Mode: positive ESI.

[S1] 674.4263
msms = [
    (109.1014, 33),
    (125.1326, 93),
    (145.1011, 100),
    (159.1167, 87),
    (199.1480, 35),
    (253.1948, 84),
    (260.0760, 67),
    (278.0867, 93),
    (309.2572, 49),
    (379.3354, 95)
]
Fragments with one fitting formula: 159.1167 C12H15+, 145.1011 C11H13+, 125.1326 C9H17+, 109.1014 C8H13+. Observed at 6.1 min.

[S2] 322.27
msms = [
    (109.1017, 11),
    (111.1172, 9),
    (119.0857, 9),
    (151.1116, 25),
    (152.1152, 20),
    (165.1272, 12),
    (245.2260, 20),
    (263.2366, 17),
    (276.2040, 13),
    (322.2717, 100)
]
Fragments with one fitting formula: 119.0857 C9H11+, 111.1172 C8H15+, 109.1017 C8H13+. Observed at 6.1 min.

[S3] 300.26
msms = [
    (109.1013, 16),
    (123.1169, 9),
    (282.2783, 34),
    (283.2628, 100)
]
Best ion formula, uncertain: C18H35O3+. The selected precursor is its M+1 isotope peak. Observed at 6.1 min.

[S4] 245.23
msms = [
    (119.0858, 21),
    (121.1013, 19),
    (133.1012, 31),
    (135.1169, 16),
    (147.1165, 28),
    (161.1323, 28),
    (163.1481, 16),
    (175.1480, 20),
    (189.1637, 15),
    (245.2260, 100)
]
No annotation. Observed at 6.1 min.

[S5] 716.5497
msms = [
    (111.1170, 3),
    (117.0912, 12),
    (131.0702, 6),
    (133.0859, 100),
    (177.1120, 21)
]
Fragments with one fitting formula: 133.0859 C6H13O3+, 131.0702 C6H11O3+, 117.0912 C6H13O2+. Possible markers: 133.0859 (polyethylene glycol unit). Observed at 6.1 min.

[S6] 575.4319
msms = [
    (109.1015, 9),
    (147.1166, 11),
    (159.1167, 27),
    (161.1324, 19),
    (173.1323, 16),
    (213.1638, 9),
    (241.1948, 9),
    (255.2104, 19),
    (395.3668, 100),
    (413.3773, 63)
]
Fragments with one fitting formula: 173.1323 C13H17+, 161.1324 C12H17+, 159.1167 C12H15+, 147.1166 C11H15+, 109.1015 C8H13+. Observed at 6.2 min.

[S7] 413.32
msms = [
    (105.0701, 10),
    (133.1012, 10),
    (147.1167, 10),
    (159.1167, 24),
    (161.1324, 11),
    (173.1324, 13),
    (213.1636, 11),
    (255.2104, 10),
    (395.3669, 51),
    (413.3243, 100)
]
Fragments with one fitting formula: 173.1324 C13H17+, 161.1324 C12H17+, 159.1167 C12H15+, 147.1167 C11H15+, 133.1012 C10H13+, 105.0701 C8H9+. Observed at 6.2 min.

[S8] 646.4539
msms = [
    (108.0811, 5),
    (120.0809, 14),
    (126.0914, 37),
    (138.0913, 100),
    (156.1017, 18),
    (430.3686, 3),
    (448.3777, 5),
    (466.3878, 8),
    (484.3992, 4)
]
Fragments with one fitting formula: 156.1017 C8H14NO2+, 138.0913 C8H12NO+, 126.0914 C7H12NO+, 120.0809 C8H10N+, 108.0811 C7H10N+. Observed at 6.2 min.

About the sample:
Listed for the study as a whole: Homo sapiens, Felis catus
Acquired on: qExactive
Method: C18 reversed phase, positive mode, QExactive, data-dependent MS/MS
Extract: 70% methanol swab extract
Data set: Fermentation Festival Samples GNPS
Accession: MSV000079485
